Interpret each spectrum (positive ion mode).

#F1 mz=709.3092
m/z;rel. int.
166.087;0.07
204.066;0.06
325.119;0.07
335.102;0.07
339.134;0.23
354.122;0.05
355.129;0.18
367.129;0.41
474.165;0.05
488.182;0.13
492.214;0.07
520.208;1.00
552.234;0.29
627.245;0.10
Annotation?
Ranked ion formulas (unconfirmed): C36H45N4O11+ (score 0.09, explains 100%). RT 3.0 min.

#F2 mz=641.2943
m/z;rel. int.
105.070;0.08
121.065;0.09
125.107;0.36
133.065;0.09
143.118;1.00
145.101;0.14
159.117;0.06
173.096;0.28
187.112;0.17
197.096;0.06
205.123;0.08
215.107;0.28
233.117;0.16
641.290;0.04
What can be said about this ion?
Small ions: 159.117 C12H15+, 145.101 C11H13+, 143.118 C7H15N2O+, 125.107 C7H13N2+, 121.065 C8H9O+, 105.070 C8H9+. Ranked ion formulas (unconfirmed): C30H45N2O13+ (score 0.09, explains 100%). RT 3.0 min.

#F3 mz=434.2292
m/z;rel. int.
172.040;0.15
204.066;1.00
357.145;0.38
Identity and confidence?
Best ion formula, uncertain: C22H32N3O6+. RT 3.0 min.
Peak assignments: m/z 172.040 C10H6NO2+; m/z 204.066 C11H10NO3+; m/z 357.145 C19H21N2O5+ (loss of C3H11NO)

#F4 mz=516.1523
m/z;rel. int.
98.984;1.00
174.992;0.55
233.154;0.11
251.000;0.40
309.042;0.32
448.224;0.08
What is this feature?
Not annotated. RT 3.1 min.

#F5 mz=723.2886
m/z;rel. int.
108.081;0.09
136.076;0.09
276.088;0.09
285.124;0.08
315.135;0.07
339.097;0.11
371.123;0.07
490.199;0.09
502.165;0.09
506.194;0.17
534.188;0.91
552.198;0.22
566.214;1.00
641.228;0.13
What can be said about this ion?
Small ions: 136.076 C8H10NO+, 108.081 C7H10N+. RT 3.1 min.

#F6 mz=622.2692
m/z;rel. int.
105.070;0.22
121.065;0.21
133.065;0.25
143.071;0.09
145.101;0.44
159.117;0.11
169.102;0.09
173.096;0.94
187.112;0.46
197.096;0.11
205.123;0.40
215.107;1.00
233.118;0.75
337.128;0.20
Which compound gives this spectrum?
Best ion formula, uncertain: C27H44NO15+. RT 3.1 min.
Peak assignments: m/z 105.070 C8H9+; m/z 121.065 C8H9O+; m/z 133.065 C9H9O+; m/z 143.071 C7H11O3+; m/z 145.101 C11H13+; m/z 159.117 C12H15+; m/z 169.102 C13H13+; m/z 173.096 C12H13O+; m/z 187.112 C13H15O+; m/z 197.096 C14H13O+; m/z 205.123 C13H17O2+; m/z 215.107 C14H15O2+; m/z 233.118 C14H17O3+; m/z 337.128 C17H21O7+

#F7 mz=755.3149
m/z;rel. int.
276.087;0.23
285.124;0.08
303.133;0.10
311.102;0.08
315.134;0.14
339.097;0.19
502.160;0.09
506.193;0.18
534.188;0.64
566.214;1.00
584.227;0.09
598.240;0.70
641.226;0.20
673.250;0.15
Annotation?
Not annotated. RT 3.1 min.

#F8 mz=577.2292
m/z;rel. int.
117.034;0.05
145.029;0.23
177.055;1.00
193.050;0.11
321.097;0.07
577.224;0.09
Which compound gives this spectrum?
Best ion formula, uncertain: C29H37O12+. RT 3.1 min.
Peak assignments: m/z 117.034 C8H5O+; m/z 145.029 C9H5O2+; m/z 177.055 C10H9O3+; m/z 193.050 C10H9O4+; m/z 321.097 C16H17O7+; m/z 577.224 C29H37O12+ (precursor)

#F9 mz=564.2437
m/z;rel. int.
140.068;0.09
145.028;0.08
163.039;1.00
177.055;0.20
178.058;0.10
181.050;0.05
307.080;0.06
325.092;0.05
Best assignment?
Ion C28H38NO11+, likely [M+NH4]+ of C28H34O11; structure open. RT 3.1 min.
Peak assignments: m/z 145.028 C9H5O2+; m/z 163.039 C9H7O3+; m/z 177.055 C10H9O3+; m/z 181.050 C9H9O4+; m/z 325.092 C15H17O8+

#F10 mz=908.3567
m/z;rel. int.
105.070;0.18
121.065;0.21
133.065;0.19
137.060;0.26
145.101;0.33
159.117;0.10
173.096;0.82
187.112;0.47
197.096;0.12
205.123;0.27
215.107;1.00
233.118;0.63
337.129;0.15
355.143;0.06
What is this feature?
Small ions: 159.117 C12H15+, 145.101 C11H13+, 121.065 C8H9O+, 105.070 C8H9+. RT 3.1 min.

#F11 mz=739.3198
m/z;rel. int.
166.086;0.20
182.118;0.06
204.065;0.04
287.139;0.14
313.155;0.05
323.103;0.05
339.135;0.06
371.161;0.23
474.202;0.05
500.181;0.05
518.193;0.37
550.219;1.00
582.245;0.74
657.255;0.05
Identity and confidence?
Ranked ion formulas (unconfirmed): C37H47N4O12+ (score 0.09, explains 100%). RT 3.1 min.

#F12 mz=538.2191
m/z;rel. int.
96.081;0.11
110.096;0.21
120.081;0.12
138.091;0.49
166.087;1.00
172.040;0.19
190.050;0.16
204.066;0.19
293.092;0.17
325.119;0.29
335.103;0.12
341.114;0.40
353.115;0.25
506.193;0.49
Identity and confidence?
Ion C28H32N3O8+, likely [M+H]+ of C28H31N3O8; structure open. RT 3.2 min.
Peak assignments: m/z 96.081 C6H10N+; m/z 110.096 C7H12N+; m/z 120.081 C8H10N+; m/z 138.091 C8H12NO+; m/z 166.087 C9H12NO2+; m/z 172.040 C10H6NO2+; m/z 190.050 C10H8NO3+; m/z 204.066 C11H10NO3+; m/z 293.092 C17H13N2O3+; m/z 325.119 C18H17N2O4+; m/z 335.103 C19H15N2O4+; m/z 341.114 C18H17N2O5+; m/z 353.115 C19H17N2O5+; m/z 506.193 C27H28N3O7+ (loss of CH4O)

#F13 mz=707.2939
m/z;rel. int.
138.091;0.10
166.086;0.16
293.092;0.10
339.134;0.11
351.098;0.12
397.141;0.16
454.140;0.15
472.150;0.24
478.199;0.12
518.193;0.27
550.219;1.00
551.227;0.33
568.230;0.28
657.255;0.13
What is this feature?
Ion C36H43N4O11+, likely [M+H]+ of C36H42N4O11; structure open. RT 3.2 min.
Peak assignments: m/z 138.091 C8H12NO+; m/z 166.086 C9H12NO2+; m/z 293.092 C17H13N2O3+; m/z 339.134 C19H19N2O4+; m/z 351.098 C19H15N2O5+; m/z 397.141 C21H21N2O6+; m/z 454.140 C26H20N3O5+; m/z 472.150 C26H22N3O6+; m/z 478.199 C26H28N3O6+; m/z 518.193 C28H28N3O7+; m/z 550.219 C29H32N3O8+; m/z 568.230 C29H34N3O9+; m/z 657.255 C35H37N4O9+ (loss of CH6O2)

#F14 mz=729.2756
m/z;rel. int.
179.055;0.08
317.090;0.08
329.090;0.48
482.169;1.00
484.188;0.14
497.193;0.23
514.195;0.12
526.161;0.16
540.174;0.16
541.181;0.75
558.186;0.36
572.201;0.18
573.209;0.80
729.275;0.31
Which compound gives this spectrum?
Ion C36H42N4NaO11+, likely [M+Na]+ of C36H42N4O11; structure open. This ion alone may not settle the call. RT 3.2 min.
Peak assignments: m/z 179.055 C6H11O6+; m/z 317.090 C17H14N2NaO3+; m/z 329.090 C18H14N2NaO3+; m/z 482.169 C26H25N3NaO5+; m/z 514.195 C27H29N3NaO6+; m/z 540.174 C28H27N3NaO7+; m/z 729.275 C36H42N4NaO11+ (precursor)

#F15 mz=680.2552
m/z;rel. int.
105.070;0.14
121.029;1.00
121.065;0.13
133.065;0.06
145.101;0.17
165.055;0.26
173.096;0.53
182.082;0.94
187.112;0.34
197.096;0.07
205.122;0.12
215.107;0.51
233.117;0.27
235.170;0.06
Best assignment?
Ranked ion formulas (unconfirmed): C32H42NO15+ (score 0.73, explains 98%). Top candidate: [M+NH4]+ of C32H38O15. If C32H42NO15+: assigned ions: 235.170 C15H23O2+, 233.117 C14H17O3+, 215.107 C14H15O2+, 205.122 C13H17O2+, 197.096 C14H13O+, 187.112 C13H15O+, 182.082 C9H12NO3+, 173.096 C12H13O+, 165.055 C9H9O3+, 145.101 C11H13+, 133.065 C9H9O+, 121.065 C8H9O+, 121.029 C7H5O2+, 105.070 C8H9+. RT 3.2 min.

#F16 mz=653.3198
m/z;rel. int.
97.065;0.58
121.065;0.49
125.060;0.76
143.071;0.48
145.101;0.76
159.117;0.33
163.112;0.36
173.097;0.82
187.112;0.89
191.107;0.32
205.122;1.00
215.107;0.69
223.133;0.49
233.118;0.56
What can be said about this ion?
Small ions: 163.112 C11H15O+, 159.117 C12H15+, 145.101 C11H13+, 143.071 C7H11O3+, 125.060 C7H9O2+, 121.065 C8H9O+, 97.065 C6H9O+. Ranked ion formulas (unconfirmed): C33H49O13+ (score 0.14, explains 100%). RT 3.2 min.

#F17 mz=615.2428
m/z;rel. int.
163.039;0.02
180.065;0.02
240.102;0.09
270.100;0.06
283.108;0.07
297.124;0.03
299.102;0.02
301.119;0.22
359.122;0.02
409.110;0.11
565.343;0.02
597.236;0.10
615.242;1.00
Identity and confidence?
Best ion formula, uncertain: C30H40NaO12+. This ion alone may not settle the call. RT 3.2 min.

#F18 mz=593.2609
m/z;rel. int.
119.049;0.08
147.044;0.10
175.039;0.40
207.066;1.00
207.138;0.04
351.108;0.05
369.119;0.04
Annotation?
Best ion formula, uncertain: C30H41O12+. RT 3.2 min.
Peak assignments: m/z 119.049 C8H7O+; m/z 147.044 C9H7O2+; m/z 175.039 C10H7O3+; m/z 207.066 C11H11O4+; m/z 207.138 C13H19O2+; m/z 351.108 C17H19O8+; m/z 369.119 C17H21O9+

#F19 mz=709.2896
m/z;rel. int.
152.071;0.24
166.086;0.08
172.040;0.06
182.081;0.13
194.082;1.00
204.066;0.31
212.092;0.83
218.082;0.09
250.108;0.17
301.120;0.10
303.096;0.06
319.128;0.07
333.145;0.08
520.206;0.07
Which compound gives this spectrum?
Small ions: 152.071 C8H10NO2+. RT 3.2 min.

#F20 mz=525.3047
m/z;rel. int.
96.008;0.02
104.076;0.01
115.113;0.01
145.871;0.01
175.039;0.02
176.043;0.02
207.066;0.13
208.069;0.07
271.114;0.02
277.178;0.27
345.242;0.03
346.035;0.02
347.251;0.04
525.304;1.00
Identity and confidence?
Ion C26H46NaO9+, likely [M+Na]+ of C26H46O9; structure open. Likely class: Prenol lipids. A better scan would help confirm this. RT 3.2 min.
Peak assignments: m/z 115.113 C7H15O+; m/z 175.039 C10H7O3+; m/z 207.066 C11H11O4+; m/z 277.178 C15H26NaO3+; m/z 525.304 C26H46NaO9+ (precursor)

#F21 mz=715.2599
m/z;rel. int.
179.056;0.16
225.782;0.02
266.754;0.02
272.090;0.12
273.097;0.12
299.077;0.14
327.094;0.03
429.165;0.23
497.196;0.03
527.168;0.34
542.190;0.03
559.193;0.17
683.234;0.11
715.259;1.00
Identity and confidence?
Best ion formula, uncertain: C35H40N4NaO11+. RT 3.3 min.
Peak assignments: m/z 272.090 C13H15NNaO4+; m/z 542.190 C28H29N3NaO7+; m/z 683.234 C34H36N4NaO10+ (loss of CH4O); m/z 715.259 C35H40N4NaO11+ (precursor)

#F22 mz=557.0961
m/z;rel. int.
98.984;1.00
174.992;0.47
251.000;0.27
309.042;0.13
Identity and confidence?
Ranked ion formulas (unconfirmed): C21H28NaO12P2+ (score 0.42, explains 100%). RT 3.3 min.

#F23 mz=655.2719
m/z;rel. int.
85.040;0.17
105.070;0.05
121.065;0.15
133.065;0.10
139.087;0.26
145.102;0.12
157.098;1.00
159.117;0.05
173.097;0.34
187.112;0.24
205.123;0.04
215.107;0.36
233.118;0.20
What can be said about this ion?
Small ions: 157.098 C7H13N2O2+, 145.102 C11H13+, 139.087 C7H11N2O+, 121.065 C8H9O+, 85.040 C3H5N2O+. Ranked ion formulas (unconfirmed): C30H43N2O14+ (score 0.49, explains 90%). RT 3.3 min.

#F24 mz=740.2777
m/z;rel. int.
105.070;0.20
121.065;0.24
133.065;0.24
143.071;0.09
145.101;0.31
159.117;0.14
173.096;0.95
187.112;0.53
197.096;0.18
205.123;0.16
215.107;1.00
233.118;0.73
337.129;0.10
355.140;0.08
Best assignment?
Ranked ion formulas (unconfirmed): C34H46NO17+ (score 0.81, explains 100%). Top candidate: [M+NH4]+ of C34H42O17. If C34H46NO17+: assigned ions: 355.140 C17H23O8+, 337.129 C17H21O7+, 233.118 C14H17O3+, 215.107 C14H15O2+, 205.123 C13H17O2+, 197.096 C14H13O+, 187.112 C13H15O+, 173.096 C12H13O+, 159.117 C12H15+, 145.101 C11H13+, 143.071 C7H11O3+, 133.065 C9H9O+, 121.065 C8H9O+, 105.070 C8H9+. RT 3.3 min.

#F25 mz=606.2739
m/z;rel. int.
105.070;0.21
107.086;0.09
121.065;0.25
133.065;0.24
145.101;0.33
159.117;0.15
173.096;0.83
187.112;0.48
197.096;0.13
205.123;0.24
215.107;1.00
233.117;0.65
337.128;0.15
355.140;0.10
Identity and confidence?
Ranked ion formulas (unconfirmed): C31H44NO9S+ (score 0.59, explains 100%). If C31H44NO9S+: main product ions: 355.140 C17H23O8+, 337.128 C17H21O7+, 233.117 C14H17O3+, 215.107 C14H15O2+, 205.123 C13H17O2+, 197.096 C14H13O+, 187.112 C13H15O+, 173.096 C12H13O+, 159.117 C12H15+, 145.101 C11H13+, 133.065 C9H9O+, 121.065 C8H9O+, 107.086 C8H11+, 105.070 C8H9+. RT 3.3 min.

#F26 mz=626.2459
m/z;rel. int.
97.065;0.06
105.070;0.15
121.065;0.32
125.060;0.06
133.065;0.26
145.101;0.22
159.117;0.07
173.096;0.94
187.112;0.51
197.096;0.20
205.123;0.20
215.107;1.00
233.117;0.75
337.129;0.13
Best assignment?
Best ion formula, uncertain: C29H40NO14+. RT 3.3 min.
Peak assignments: m/z 97.065 C6H9O+; m/z 105.070 C8H9+; m/z 121.065 C8H9O+; m/z 125.060 C7H9O2+; m/z 133.065 C9H9O+; m/z 145.101 C11H13+; m/z 159.117 C12H15+; m/z 173.096 C12H13O+; m/z 187.112 C13H15O+; m/z 197.096 C14H13O+; m/z 205.123 C13H17O2+; m/z 215.107 C14H15O2+; m/z 233.117 C14H17O3+; m/z 337.129 C17H21O7+

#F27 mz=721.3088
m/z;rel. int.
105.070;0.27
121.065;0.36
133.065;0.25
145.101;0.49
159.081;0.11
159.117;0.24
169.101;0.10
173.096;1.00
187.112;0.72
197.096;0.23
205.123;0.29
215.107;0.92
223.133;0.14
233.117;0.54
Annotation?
Ranked ion formulas (unconfirmed): C36H49O15+ (score 0.66, explains 100%). Top candidate: [M+H]+ of C36H48O15. If C36H49O15+: fragments: 233.117 C14H17O3+, 223.133 C13H19O3+, 215.107 C14H15O2+, 205.123 C13H17O2+, 197.096 C14H13O+, 187.112 C13H15O+, 173.096 C12H13O+, 169.101 C13H13+, 159.117 C12H15+, 159.081 C11H11O+, 145.101 C11H13+, 133.065 C9H9O+, 121.065 C8H9O+, 105.070 C8H9+. RT 3.3 min.

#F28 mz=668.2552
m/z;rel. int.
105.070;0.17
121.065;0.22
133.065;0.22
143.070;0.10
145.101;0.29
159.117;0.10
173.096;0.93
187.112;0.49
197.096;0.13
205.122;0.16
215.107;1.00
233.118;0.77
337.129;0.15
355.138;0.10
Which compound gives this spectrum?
Ion C31H42NO15+, likely [M+NH4]+ of C31H38O15; structure open. RT 3.4 min.
Peak assignments: m/z 105.070 C8H9+; m/z 121.065 C8H9O+; m/z 133.065 C9H9O+; m/z 143.070 C7H11O3+; m/z 145.101 C11H13+; m/z 159.117 C12H15+; m/z 173.096 C12H13O+; m/z 187.112 C13H15O+; m/z 197.096 C14H13O+; m/z 205.122 C13H17O2+; m/z 215.107 C14H15O2+; m/z 233.118 C14H17O3+; m/z 337.129 C17H21O7+; m/z 355.138 C17H23O8+

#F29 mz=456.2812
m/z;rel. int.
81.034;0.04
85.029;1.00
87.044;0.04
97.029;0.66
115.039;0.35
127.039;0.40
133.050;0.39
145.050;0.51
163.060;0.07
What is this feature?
[M+NH4]+ of C20H38O10; a weak lead is CCCCCCCCOC1OC(COC2OC(C)C(O)C(O)C2O)C(O)C(O)C1O or something close to it. RT 3.4 min.
Peak assignments: m/z 81.034 C5H5O+; m/z 85.029 C4H5O2+; m/z 87.044 C4H7O2+; m/z 97.029 C5H5O2+; m/z 115.039 C5H7O3+; m/z 127.039 C6H7O3+; m/z 133.050 C5H9O4+; m/z 145.050 C6H9O4+; m/z 163.060 C6H11O5+

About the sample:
Organism or sample type: Cucumis melo
MS platform: Q Exactive
Study design: Melon plants were inoculated with Pseudomonas strains (1606, 3610, or both) or Bacbacillus FZB42 and compared with uninoculated controls. Metabolites were profiled in roots, stems, leaves and soil to see how bacterization alters the metabolome.
This injection: treatment: Pseudomonas 1606 and 3610 together; material: leaf 4
Project: bacterized plants
MassIVE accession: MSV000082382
